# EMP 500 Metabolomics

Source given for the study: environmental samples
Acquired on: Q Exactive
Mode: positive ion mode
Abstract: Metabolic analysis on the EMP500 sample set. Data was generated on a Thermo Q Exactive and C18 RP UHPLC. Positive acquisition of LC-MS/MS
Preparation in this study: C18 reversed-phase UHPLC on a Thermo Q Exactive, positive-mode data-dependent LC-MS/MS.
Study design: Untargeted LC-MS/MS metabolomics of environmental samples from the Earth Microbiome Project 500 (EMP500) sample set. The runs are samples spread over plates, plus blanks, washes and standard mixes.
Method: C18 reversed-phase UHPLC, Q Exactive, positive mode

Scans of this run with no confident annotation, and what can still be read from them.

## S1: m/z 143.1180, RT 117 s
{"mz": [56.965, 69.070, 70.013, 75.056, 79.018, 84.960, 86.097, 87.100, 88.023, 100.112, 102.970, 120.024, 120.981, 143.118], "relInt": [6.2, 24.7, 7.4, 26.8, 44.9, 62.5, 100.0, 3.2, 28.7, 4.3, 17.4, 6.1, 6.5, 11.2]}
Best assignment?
Ion formula probably C7H15N2O+. Possibly formed in the source.

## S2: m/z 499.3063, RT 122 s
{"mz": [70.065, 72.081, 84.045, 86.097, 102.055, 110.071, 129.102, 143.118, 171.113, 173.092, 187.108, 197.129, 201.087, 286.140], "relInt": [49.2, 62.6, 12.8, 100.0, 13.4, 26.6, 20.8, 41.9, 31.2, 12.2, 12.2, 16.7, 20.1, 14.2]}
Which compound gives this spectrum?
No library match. Formula: undetermined. Small ions: 102.055 C4H8NO2+, 86.097 C5H12N+, 84.045 C4H6NO+, 72.081 C4H10N+, 70.065 C4H8N+. Possible markers: 86.097 (leucine or isoleucine immonium), 70.065 (proline immonium).

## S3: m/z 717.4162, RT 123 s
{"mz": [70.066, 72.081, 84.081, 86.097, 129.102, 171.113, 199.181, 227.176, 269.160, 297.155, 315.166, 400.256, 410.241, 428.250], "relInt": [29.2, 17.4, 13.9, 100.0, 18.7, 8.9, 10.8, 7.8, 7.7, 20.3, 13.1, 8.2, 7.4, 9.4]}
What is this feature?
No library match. Ranked ion formulas (unconfirmed): C35H61N2O13+ (score 0.08, explains 100%). Small ions: 86.097 C5H12N+, 84.081 C5H10N+, 72.081 C4H10N+, 70.066 C4H8N+. Possible markers: 70.066 (proline immonium).

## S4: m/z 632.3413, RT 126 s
{"mz": [70.065, 72.081, 74.060, 84.045, 84.081, 86.097, 87.100, 110.071, 120.081, 129.102, 185.165, 201.124, 216.098, 263.139], "relInt": [46.0, 35.6, 10.1, 9.4, 16.1, 100.0, 11.7, 23.5, 8.3, 20.5, 9.9, 8.1, 9.8, 9.1], "label": ["C4H8N+", "C4H10N+", "C3H8NO+", "C4H6NO+", "C5H10N+", "C5H12N+", "", "C5H8N3+", "C8H10N+", "C6H13N2O+", "C10H21N2O+", "C9H17N2O3+", "", "C14H19N2O3+"]}
Annotation?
Ion formula probably C30H46N7O8+. This scan alone may not settle the call. Confidence 0.67.

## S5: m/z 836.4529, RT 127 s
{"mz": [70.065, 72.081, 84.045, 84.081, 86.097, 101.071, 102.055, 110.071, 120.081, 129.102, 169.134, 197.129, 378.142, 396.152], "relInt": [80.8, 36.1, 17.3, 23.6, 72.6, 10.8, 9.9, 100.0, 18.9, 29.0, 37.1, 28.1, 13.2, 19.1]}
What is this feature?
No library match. Formula: undetermined. Small ions: 120.081 C8H10N+, 102.055 C4H8NO2+, 101.071 C4H9N2O+, 86.097 C5H12N+, 84.081 C5H10N+, 84.045 C4H6NO+, 72.081 C4H10N+, 70.065 C4H8N+. Possible markers: 120.081 (phenylalanine immonium), 86.097 (leucine or isoleucine immonium), 84.081 (lysine or pipecolate immonium).

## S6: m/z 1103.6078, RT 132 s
{"mz": [70.066, 72.081, 84.045, 84.081, 86.097, 110.071, 129.102, 164.119, 169.134, 197.129, 199.107, 221.104, 227.102, 356.147], "relInt": [100.0, 23.6, 11.4, 22.4, 45.3, 67.6, 29.5, 18.1, 23.0, 26.4, 15.3, 11.9, 27.0, 19.7], "label": ["C4H8N+", "C4H10N+", "C4H6NO+", "C5H10N+", "C5H12N+", "C5H8N3+", "C6H13N2O+", "C9H14N3+", "C9H17N2O+", "C10H17N2O2+", "C9H15N2O3+", "C10H13N4O2+", "C10H15N2O4+", ""]}
Best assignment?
Ion formula probably C51H83N12O15+. Confidence 0.58.

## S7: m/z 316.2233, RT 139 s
{"mz": [70.065, 72.081, 81.070, 84.081, 86.097, 93.070, 105.070, 116.071, 120.081, 129.102, 133.065, 143.118, 146.118, 171.113], "relInt": [28.7, 13.9, 9.5, 26.0, 100.0, 9.1, 8.3, 13.2, 19.6, 19.4, 16.4, 66.8, 49.8, 11.7], "label": ["C4H8N+", "C4H10N+", "C6H9+", "C5H10N+", "C5H12N+", "C7H9+", "C8H9+", "C5H10NO2+", "C8H10N+", "C6H13N2O+", "C9H9O+", "C7H15N2O+", "C7H16NO2+", "C8H15N2O2+"]}
What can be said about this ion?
Ion C15H30N3O4+, likely [M+H]+ of C15H29N3O4; structure open. This scan alone may not settle the call. Confidence 0.84.
Chance of each structure for C15H29N3O4 [M+H]+: Ala-Ile-Ile, CCC(C)C(NC(=O)C(NC(=O)C(C)N)C(C)CC)C(=O)O (0.06) | Ala-Ile-Leu, CCC(C)C(NC(=O)C(C)N)C(=O)NC(CC(C)C)C(=O)O (0.05) | Ala-Leu-Ile, CCC(C)C(NC(=O)C(CC(C)C)NC(=O)C(C)N)C(=O)O (0.04) | Ala-Leu-Leu, CC(C)CC(NC(=O)C(CC(C)C)NC(=O)C(C)N)C(=O)O (0.03) | none of these (0.82)

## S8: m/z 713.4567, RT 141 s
{"mz": [70.065, 72.081, 84.045, 84.081, 86.097, 101.071, 120.081, 129.102, 136.076, 171.113, 200.103, 216.123, 242.150, 313.186], "relInt": [47.7, 41.5, 13.6, 23.1, 100.0, 12.6, 11.6, 21.9, 7.4, 10.2, 8.0, 10.5, 12.5, 7.0], "label": ["C4H8N+", "C4H10N+", "C4H6NO+", "C5H10N+", "C5H12N+", "C4H9N2O+", "C8H10N+", "C6H13N2O+", "C8H10NO+", "C8H15N2O2+", "C8H14N3O3+", "C10H18NO4+", "C11H20N3O3+", ""]}
What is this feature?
Ion formula probably C33H61N8O9+. Confidence 0.53.

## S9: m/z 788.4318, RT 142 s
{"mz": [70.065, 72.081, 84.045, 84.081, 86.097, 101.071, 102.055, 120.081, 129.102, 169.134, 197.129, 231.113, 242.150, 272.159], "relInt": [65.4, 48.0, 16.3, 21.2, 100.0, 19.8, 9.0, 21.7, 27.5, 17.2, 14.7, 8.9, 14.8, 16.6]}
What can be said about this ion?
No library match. Formula: undetermined. Small ions: 120.081 C8H10N+, 102.055 C4H8NO2+, 101.071 C4H9N2O+, 86.097 C5H12N+, 84.081 C5H10N+, 84.045 C4H6NO+, 72.081 C4H10N+, 70.065 C4H8N+. Possible markers: 120.081 (phenylalanine immonium), 86.097 (leucine or isoleucine immonium), 84.081 (lysine or pipecolate immonium).

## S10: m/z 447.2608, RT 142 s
{"mz": [70.065, 72.081, 84.081, 86.097, 89.060, 120.081, 129.102, 130.086, 133.086, 143.118, 171.113, 277.154], "relInt": [22.4, 11.9, 6.1, 15.4, 18.3, 56.6, 5.7, 100.0, 8.3, 19.4, 15.1, 25.6], "label": ["C4H8N+", "C4H10N+", "C5H10N+", "C5H12N+", "", "C8H10N+", "C6H13N2O+", "C6H12NO2+", "", "C7H15N2O+", "C8H15N2O2+", "C15H21N2O3+"]}
Which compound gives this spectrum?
Ion formula probably C23H35N4O5+. This scan alone may not settle the call. Confidence 0.62.

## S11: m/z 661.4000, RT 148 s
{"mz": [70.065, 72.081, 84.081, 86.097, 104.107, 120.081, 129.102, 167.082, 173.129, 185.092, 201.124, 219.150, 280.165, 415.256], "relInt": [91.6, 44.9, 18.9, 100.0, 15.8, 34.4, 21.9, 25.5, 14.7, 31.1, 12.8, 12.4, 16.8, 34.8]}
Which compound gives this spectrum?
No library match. Formula: undetermined. Small ions: 120.081 C8H10N+, 104.107 C5H14NO+, 86.097 C5H12N+, 84.081 C5H10N+, 72.081 C4H10N+, 70.065 C4H8N+. Possible markers: 120.081 (phenylalanine immonium), 104.107 (choline), 86.097 (leucine or isoleucine immonium).

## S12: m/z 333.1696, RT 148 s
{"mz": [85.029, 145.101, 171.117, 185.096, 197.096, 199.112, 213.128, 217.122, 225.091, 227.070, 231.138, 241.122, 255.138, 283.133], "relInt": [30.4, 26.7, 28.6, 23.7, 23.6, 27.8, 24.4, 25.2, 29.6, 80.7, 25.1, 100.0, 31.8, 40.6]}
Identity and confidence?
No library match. Formula: undetermined. Precursor loses C6H10O5 to 171.117. Small ions: 171.117 C13H15+, 85.029 C4H5O2+.

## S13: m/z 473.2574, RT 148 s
{"mz": [70.065, 72.081, 84.045, 84.081, 86.097, 88.039, 102.091, 110.071, 114.055, 120.081, 123.117, 129.102, 201.124, 229.082], "relInt": [25.1, 17.5, 6.6, 20.4, 100.0, 7.1, 46.8, 5.6, 7.8, 11.0, 7.1, 17.5, 7.9, 6.2], "label": ["C4H8N+", "C4H10N+", "C4H6NO+", "C5H10N+", "C5H12N+", "C3H6NO2+", "C5H12NO+", "C5H8N3+", "C5H8NO2+", "C8H10N+", "C9H15+", "C6H13N2O+", "C9H17N2O3+", "C9H13N2O5+"]}
What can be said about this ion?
Ion formula probably C21H37N4O8+. Confidence 0.69.

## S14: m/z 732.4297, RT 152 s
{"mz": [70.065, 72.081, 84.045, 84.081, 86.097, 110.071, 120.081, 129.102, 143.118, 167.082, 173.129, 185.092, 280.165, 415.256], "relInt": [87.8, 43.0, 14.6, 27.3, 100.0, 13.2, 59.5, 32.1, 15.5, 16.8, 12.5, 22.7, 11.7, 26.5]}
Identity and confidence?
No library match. Formula: undetermined. Small ions: 120.081 C8H10N+, 86.097 C5H12N+, 84.081 C5H10N+, 84.045 C4H6NO+, 72.081 C4H10N+, 70.065 C4H8N+. Possible markers: 120.081 (phenylalanine immonium), 86.097 (leucine or isoleucine immonium), 84.081 (lysine or pipecolate immonium).

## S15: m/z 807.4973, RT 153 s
{"mz": [70.065, 72.081, 74.060, 84.045, 84.081, 86.097, 101.071, 102.055, 110.071, 120.081, 129.102, 136.076, 183.150, 807.498], "relInt": [72.9, 39.8, 8.7, 18.2, 32.2, 100.0, 8.4, 11.7, 16.9, 24.8, 36.9, 10.2, 7.6, 24.7], "label": ["C4H8N+", "C4H10N+", "C3H8NO+", "C4H6NO+", "C5H10N+", "C5H12N+", "C4H9N2O+", "C4H8NO2+", "C5H8N3+", "C8H10N+", "C6H13N2O+", "C8H10NO+", "C10H19N2O+", "C37H68N8NaO10+ precursor"]}
What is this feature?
Ion C37H68N8NaO10+, likely [M+Na]+ of C37H68N8O10; structure open. Another ion of the same compound would help confirm this. Confidence 0.89.

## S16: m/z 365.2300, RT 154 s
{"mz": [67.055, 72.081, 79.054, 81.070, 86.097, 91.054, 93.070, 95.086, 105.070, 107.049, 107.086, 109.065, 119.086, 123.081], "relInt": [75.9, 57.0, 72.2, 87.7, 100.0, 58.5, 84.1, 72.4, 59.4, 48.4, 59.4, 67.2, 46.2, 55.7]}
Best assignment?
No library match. Ranked ion formulas (unconfirmed): C16H33N2O7+ (score 0.58, explains 100%). Top candidate: [M+H]+ of C16H32N2O7. If C16H33N2O7+: main product ions: 123.081 C8H11O+, 119.086 C9H11+, 109.065 C7H9O+, 107.086 C8H11+, 107.049 C7H7O+, 105.070 C8H9+, 95.086 C7H11+, 93.070 C7H9+, 91.054 C7H7+, 86.097 C5H12N+, 81.070 C6H9+, 79.054 C6H7+, 72.081 C4H10N+, 67.055 C5H7+.

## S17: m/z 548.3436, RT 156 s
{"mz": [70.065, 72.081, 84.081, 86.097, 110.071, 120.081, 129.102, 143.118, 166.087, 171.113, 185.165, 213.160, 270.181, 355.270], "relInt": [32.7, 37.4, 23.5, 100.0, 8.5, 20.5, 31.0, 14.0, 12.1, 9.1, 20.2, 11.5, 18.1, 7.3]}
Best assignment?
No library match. Formula: undetermined. Small ions: 120.081 C8H10N+, 86.097 C5H12N+, 84.081 C5H10N+, 72.081 C4H10N+, 70.065 C4H8N+. Possible markers: 120.081 (phenylalanine immonium), 86.097 (leucine or isoleucine immonium), 84.081 (lysine or pipecolate immonium).

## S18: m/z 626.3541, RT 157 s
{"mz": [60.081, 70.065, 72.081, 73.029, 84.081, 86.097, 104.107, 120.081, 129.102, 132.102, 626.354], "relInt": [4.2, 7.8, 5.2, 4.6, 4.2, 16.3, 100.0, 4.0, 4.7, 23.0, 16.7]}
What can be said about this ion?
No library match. Ranked ion formulas (unconfirmed): C32H52NO11+ (score 0.79, explains 89%). If C32H52NO11+: peaks explained: 132.102 C6H14NO2+, 104.107 C5H14NO+, 86.097 C5H12N+, 84.081 C5H10N+, 73.029 C3H5O2+, 72.081 C4H10N+, 70.065 C4H8N+, 60.081 C3H10N+.

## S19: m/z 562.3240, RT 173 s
{"mz": [70.065, 72.081, 84.081, 86.097, 93.070, 105.070, 119.086, 129.102, 147.117, 157.101, 171.117, 237.164, 255.174, 347.222], "relInt": [71.7, 45.5, 48.5, 95.4, 33.3, 33.2, 35.8, 46.4, 65.0, 50.0, 42.8, 39.6, 67.7, 100.0], "label": ["", "", "", "", "C7H9+", "C8H9+", "C9H11+", "", "C11H15+", "C12H13+", "C13H15+", "C18H21+", "C18H23O+", ""]}
Best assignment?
Ion formula probably C27H48NO11+. This scan alone may not settle the call. Confidence 0.87.

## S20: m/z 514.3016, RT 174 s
{"mz": [59.073, 60.081, 70.065, 72.081, 73.029, 84.081, 86.097, 104.107, 129.102, 132.102, 150.059, 514.302], "relInt": [4.4, 4.2, 8.0, 5.8, 3.6, 6.4, 18.2, 100.0, 5.8, 24.4, 4.8, 50.3], "label": ["", "C3H10N+", "C4H8N+", "C4H10N+", "", "C5H10N+", "C5H12N+", "C5H14NO+", "", "C6H14NO2+", "", "C26H44NO9+ precursor"]}
Identity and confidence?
Ion formula probably C26H44NO9+. Another ion of the same compound would help confirm this. Confidence 0.80.

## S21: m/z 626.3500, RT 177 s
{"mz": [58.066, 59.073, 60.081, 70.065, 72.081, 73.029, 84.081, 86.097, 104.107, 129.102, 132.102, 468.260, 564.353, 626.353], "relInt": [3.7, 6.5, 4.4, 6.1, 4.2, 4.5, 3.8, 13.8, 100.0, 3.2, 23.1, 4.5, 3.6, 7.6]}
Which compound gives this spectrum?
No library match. Formula: undetermined. Small ions: 104.107 C5H14NO+, 86.097 C5H12N+, 70.065 C4H8N+. Possible markers: 104.107 (choline).

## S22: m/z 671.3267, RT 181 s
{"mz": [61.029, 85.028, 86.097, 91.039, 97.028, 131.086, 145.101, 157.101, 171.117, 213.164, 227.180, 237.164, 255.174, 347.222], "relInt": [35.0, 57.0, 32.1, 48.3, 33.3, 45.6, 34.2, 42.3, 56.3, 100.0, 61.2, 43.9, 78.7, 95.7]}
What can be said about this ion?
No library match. Formula: undetermined. Precursor loses C12H20O10 to 347.222. Small ions: 171.117 C13H15+, 157.101 C12H13+, 91.039 C3H7O3+, 86.097 C5H12N+, 85.028 C4H5O2+, 61.029 C2H5O2+. Possible markers: 86.097 (leucine or isoleucine immonium).

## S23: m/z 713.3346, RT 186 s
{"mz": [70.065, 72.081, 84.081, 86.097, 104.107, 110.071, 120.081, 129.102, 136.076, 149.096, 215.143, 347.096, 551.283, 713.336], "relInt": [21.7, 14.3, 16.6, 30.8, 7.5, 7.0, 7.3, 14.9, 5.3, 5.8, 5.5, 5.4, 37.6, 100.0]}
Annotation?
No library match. Formula: undetermined. Precursor loses C6H10O5 to 551.283. Small ions: 149.096 C10H13O+, 136.076 C8H10NO+, 120.081 C8H10N+, 104.107 C5H14NO+, 86.097 C5H12N+, 84.081 C5H10N+, 72.081 C4H10N+, 70.065 C4H8N+. Possible markers: 120.081 (phenylalanine immonium), 104.107 (choline), 86.097 (leucine or isoleucine immonium).

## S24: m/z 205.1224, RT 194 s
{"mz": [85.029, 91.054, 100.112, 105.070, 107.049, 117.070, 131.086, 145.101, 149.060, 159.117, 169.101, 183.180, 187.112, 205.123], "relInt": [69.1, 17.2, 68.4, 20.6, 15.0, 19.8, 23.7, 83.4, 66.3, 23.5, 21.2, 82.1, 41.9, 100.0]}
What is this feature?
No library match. Formula: undetermined. Precursor loses H2O to 187.112, 2 H2O to 169.101, CH2O2 to 159.117, C4H8 to 149.060. Small ions: 159.117 C12H15+, 117.070 C9H9+, 105.070 C8H9+, 100.112 C6H14N+, 91.054 C7H7+, 85.029 C4H5O2+. Possible markers: 91.054 (benzyl or tropylium).

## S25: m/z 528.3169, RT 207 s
{"mz": [105.070, 131.086, 133.101, 145.101, 157.101, 159.117, 171.117, 173.133, 183.117, 197.133, 239.180, 257.190, 331.227, 349.238], "relInt": [31.5, 47.8, 29.6, 46.9, 37.9, 100.0, 30.3, 80.7, 34.2, 30.2, 97.8, 99.2, 38.8, 75.0], "label": ["C8H9+", "", "", "", "C12H13+", "C12H15+", "C13H15+", "C13H17+", "C14H15+", "C15H17+", "C18H23+", "C18H25O+", "C21H31O3+", "C21H33O4+"]}
Which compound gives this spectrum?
Ion formula probably C27H46NO9+. Confidence 0.60.

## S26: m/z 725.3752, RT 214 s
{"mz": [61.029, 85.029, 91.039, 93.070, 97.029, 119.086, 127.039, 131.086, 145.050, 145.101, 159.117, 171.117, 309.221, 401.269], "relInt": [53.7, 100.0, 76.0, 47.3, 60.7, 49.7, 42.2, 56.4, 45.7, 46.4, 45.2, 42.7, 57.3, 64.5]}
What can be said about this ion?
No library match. Formula: undetermined. Precursor loses C12H20O10 to 401.269. Small ions: 171.117 C13H15+, 159.117 C12H15+, 119.086 C9H11+, 93.070 C7H9+, 91.039 C3H7O3+, 85.029 C4H5O2+, 61.029 C2H5O2+.

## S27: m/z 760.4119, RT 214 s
{"mz": [85.029, 91.039, 91.054, 93.070, 105.070, 117.070, 119.086, 131.086, 133.101, 145.101, 159.117, 291.211, 309.221, 401.269], "relInt": [100.0, 84.7, 78.8, 77.6, 75.9, 74.2, 89.9, 100.0, 80.2, 77.7, 90.1, 78.1, 98.4, 72.9], "label": ["C4H5O2+", "C3H7O3+", "C7H7+", "C7H9+", "C8H9+", "C9H9+", "C9H11+", "", "", "", "C12H15+", "C22H27+", "C22H29O+", "C25H37O4+"]}
What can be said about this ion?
Ion formula probably C37H62NO15+. Confidence 0.83.

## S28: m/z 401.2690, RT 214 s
{"mz": [67.055, 81.070, 91.054, 93.070, 105.070, 117.070, 119.086, 129.070, 131.086, 145.101, 159.117, 171.117, 291.210, 309.221], "relInt": [49.0, 59.3, 73.2, 53.1, 57.4, 53.5, 51.9, 51.3, 66.7, 56.3, 59.5, 72.9, 63.6, 100.0], "label": ["C5H7+", "C6H9+", "C7H7+", "C7H9+", "C8H9+", "C9H9+", "C9H11+", "C10H9+", "", "", "C12H15+", "C13H15+", "C22H27+", "C22H29O+ (C3H8O3 lost)"]}
Best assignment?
A weak lead: MG 22:6;O, C25H38O5, [M+H-H2O]+. Confidence 0.62.

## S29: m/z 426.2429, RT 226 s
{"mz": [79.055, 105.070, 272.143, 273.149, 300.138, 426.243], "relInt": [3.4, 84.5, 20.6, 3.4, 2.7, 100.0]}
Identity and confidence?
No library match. Ranked ion formulas (unconfirmed): C29H32NO2+ (score 0.46, explains 91%). Small ions: 105.070 C8H9+.
